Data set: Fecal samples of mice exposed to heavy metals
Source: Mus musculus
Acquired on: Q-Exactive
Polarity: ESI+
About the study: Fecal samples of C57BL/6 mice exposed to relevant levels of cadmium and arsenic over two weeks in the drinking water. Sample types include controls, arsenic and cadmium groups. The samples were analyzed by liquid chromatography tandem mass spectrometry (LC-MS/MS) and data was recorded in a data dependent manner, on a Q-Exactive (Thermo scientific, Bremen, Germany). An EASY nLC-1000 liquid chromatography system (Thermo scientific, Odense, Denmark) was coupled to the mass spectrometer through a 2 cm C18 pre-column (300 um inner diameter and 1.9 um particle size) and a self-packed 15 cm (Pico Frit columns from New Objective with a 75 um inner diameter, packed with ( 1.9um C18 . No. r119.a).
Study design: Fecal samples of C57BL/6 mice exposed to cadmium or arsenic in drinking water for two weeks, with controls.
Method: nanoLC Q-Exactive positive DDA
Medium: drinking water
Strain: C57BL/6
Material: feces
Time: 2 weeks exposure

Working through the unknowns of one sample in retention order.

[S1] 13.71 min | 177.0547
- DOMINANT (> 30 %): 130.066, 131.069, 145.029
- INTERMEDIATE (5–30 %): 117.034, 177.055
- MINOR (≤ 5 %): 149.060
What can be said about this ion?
Ion formula probably C10H9O3+. Much of the strong signal is not assigned to this ion.

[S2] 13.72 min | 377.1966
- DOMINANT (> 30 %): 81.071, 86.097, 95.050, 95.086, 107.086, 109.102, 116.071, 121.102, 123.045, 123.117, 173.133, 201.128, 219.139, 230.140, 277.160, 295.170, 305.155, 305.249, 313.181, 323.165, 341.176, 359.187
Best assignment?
Precursor loses H2O to 359.187, 2 H2O to 341.176, 3 H2O to 323.165, CH2O2 + H2O to 313.181. Low-mass fragments fit 173.133 C13H17+, 123.117 C9H15+, 123.045 C7H7O2+, 121.102 C9H13+, 116.071 C5H10NO2+, 109.102 C8H13+, 107.086 C8H11+, 95.086 C7H11+, 95.050 C6H7O+, 86.097 C5H12N+, 81.071 C6H9+. Commonly read as 86.097 (leucine or isoleucine immonium), though other structures fit. No formula scored well. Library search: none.

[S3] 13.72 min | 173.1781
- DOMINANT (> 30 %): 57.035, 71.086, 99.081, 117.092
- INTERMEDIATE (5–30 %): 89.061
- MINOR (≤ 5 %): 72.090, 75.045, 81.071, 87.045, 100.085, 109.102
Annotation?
No formula scored well. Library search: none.

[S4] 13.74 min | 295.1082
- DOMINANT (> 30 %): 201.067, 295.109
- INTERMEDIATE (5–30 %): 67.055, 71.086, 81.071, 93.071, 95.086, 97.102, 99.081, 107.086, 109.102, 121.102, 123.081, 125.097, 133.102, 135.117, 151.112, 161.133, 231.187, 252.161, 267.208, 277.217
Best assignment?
Formula candidates: C14H19ClF3O+ (79% of fragment height); C17H15N2O3+ (75% of fragment height). Under C14H19ClF3O+: peaks explained: 201.067 C8H13ClF3+, 161.133 C12H17+, 151.112 C10H15O+, 135.117 C10H15+, 133.102 C10H13+, 125.097 C8H13O+, 123.081 C8H11O+, 121.102 C9H13+, 109.102 C8H13+, 107.086 C8H11+, 99.081 C6H11O+, 97.102 C7H13+, 95.086 C7H11+, 81.071 C6H9+, 71.086 C5H11+, 67.055 C5H7+. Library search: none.

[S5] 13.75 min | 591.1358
- DOMINANT (> 30 %): 145.029 [C9H5O2+], 177.055 [C10H9O3+], 181.050 [C9H9O4+]
- INTERMEDIATE (5–30 %): 343.166
- MINOR (≤ 5 %): 86.097, 116.071, 117.034, 466.235
What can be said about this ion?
Ion formula probably C27H27O15+. This ion alone may not settle the call.

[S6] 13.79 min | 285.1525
- DOMINANT (> 30 %): 159.117 [C12H15+], 183.118 [C14H15+], 201.128 [C14H17O+], 219.139 [C14H19O2+]
- INTERMEDIATE (5–30 %): 81.071 [C6H9+], 95.086 [C7H11+], 97.066 [C6H9O+], 105.071 [C8H9+], 107.086 [C8H11+], 121.102 [C9H13+], 123.081 [C8H11O+], 123.117 [C9H15+], 126.092, 131.086 [C10H11+], 133.102 [C10H13+], 145.102 [C11H13+], 154.087, 157.101 [C12H13+], 173.133 [C13H17+], 225.092, 267.141, 285.153 [precursor]
Identity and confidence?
Likely formula C15H24O3S ([M+H]+, ion C15H25O3S+).
Structure candidates for C15H24O3S [M+H]+, most likely first: CSCC1C2CCC(O2)C1CC=CCCCC(=O)O (19%) | other (81%)

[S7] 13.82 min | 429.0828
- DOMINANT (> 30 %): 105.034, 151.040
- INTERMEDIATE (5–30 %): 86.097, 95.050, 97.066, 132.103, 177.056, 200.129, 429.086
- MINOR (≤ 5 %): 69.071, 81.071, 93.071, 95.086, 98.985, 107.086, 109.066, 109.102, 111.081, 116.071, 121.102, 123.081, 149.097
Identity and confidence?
Low-mass fragments fit 132.103 C6H14NO2+, 97.066 C6H9O+, 95.050 C6H7O+, 86.097 C5H12N+. Commonly read as 86.097 (leucine or isoleucine immonium), though other structures fit. No formula scored well. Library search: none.

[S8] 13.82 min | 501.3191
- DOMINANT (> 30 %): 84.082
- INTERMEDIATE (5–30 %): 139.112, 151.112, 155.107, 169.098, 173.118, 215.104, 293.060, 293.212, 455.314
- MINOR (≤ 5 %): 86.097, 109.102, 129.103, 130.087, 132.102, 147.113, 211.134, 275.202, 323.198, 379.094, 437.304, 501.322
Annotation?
Precursor loses CH2O2 to 455.314. Formula candidates: C25H45N2O8+ (91% of fragment height). The first would be C25H44N2O8 as [M+H]+. Under C25H45N2O8+: fragment formulas: 455.314 C24H43N2O6+, 437.304 C24H41N2O5+, 293.212 C18H29O3+, 215.104 C9H15N2O4+, 173.118 C9H17O3+, 169.098 C8H13N2O2+, 155.107 C9H15O2+, 151.112 C10H15O+, 139.112 C9H15O+, 129.103 C6H13N2O+, 109.102 C8H13+, 86.097 C5H12N+, 84.082 C5H10N+. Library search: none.

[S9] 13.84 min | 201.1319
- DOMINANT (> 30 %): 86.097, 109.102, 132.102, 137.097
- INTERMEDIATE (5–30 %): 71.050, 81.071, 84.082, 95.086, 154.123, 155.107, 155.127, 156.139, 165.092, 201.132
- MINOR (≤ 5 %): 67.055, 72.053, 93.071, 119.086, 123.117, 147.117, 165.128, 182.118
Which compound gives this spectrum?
Composition C10H18NO3+; not identified further. The selected precursor is its M+1 isotope peak.

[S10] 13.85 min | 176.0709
- DOMINANT (> 30 %): 130.066 [C9H8N+], 176.071 [precursor]
- INTERMEDIATE (5–30 %): 145.029 [C9H5O2+]
- MINOR (≤ 5 %): 117.034, 131.069, 134.061, 149.060
Annotation?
Tentatively Indole-3-acetic acid, O=C(O)Cc1c[nH]c2ccccc12 (C10H9NO2, [M+H]+).
Structure candidates for C10H9NO2 [M+H]+, most likely first: Indole-3-acetic acid, O=C(O)Cc1c[nH]c2ccccc12 (61%) | 1H-indol-3-ylmethyl formate, O=COCc1c[nH]c2ccccc12 (4%) | other (35%)

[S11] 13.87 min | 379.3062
- DOMINANT (> 30 %): 69.071 [C5H9+], 81.071 [C6H9+], 83.086 [C6H11+], 95.050 [C6H7O+], 95.086 [C7H11+], 109.102 [C8H13+], 123.117 [C9H15+], 127.076 [C7H11O2+], 137.133 [C10H17+], 149.133 [C11H17+], 163.149 [C12H19+], 219.211, 237.222, 307.264 [C20H35O2+], 319.130, 361.140
- INTERMEDIATE (5–30 %): 101.060 [C5H9O2+], 107.086 [C8H11+], 109.065 [C7H9O+], 121.102 [C9H13+], 135.117 [C10H15+], 236.038
Best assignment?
Ion formula probably C20H43O6+. This ion alone may not settle the call.

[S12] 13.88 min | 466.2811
- DOMINANT (> 30 %): 86.097 [C5H12N+], 132.102 [C6H14NO2+]
- INTERMEDIATE (5–30 %): 71.050 [C4H7O+], 105.034 [C7H5O+], 151.040 [C8H7O3+], 152.043, 156.139 [C9H18NO+], 184.134 [C10H18NO2+], 202.145 [C10H20NO3+]
- MINOR (≤ 5 %): 106.038, 111.081
Which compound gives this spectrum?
Ion formula probably C25H40NO7+.

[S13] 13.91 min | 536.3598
- DOMINANT (> 30 %): 86.097 [C5H12N+], 132.102 [C6H14NO2+], 177.055 [C10H9O3+], 341.249 [C23H33O2+], 518.356, 536.364 [precursor]
- INTERMEDIATE (5–30 %): 88.040 [C3H6NO2+], 93.071 [C7H9+], 95.086 [C7H11+], 107.086 [C8H11+], 121.102 [C9H13+], 131.086 [C10H11+], 145.029 [C9H5O2+], 145.102 [C11H13+], 147.118 [C11H15+], 159.117 [C12H15+], 323.238, 329.060, 351.233, 405.264 [C24H37O5+], 472.350, 490.365
What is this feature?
Ion formula probably C30H50NO7+.

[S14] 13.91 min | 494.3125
- DOMINANT (> 30 %): 181.050 [C9H9O4+], 245.155 [C16H21O2+], 258.186 [C17H24NO+], 287.165 [C18H23O3+], 312.197, 330.208 [C20H28NO3+]
- INTERMEDIATE (5–30 %): 67.055 [C5H7+], 81.071 [C6H9+], 107.086 [C8H11+], 109.102 [C8H13+], 116.071 [C5H10NO2+], 120.081 [C8H10N+], 125.097 [C8H13O+], 136.076 [C8H10NO+], 151.112 [C10H15O+], 165.055 [C9H9O3+], 182.082 [C9H12NO3+], 203.071 [C12H11O3+], 277.217 [C18H29O2+], 304.192 [C18H26NO3+], 313.179, 395.259 [C26H35O3+]
What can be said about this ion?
Ion formula probably C27H44NO7+.

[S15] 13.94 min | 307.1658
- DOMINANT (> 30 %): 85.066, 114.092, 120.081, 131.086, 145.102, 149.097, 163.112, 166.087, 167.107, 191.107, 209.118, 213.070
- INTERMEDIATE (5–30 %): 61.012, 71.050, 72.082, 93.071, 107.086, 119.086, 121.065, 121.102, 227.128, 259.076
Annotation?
Formula candidates: C16H23N2O4+ (88% of fragment height). The first would be C16H22N2O4 as [M+H]+. Under C16H23N2O4+: fragments: 227.128 C12H19O4+, 209.118 C12H17O3+, 191.107 C12H15O2+, 167.107 C10H15O2+, 166.087 C9H12NO2+, 163.112 C11H15O+, 149.097 C10H13O+, 145.102 C11H13+, 131.086 C10H11+, 121.102 C9H13+, 121.065 C8H9O+, 120.081 C8H10N+, 119.086 C9H11+, 114.092 C6H12NO+, 107.086 C8H11+, 93.071 C7H9+, 85.066 C5H9O+, 72.082 C4H10N+, 71.050 C4H7O+. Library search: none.
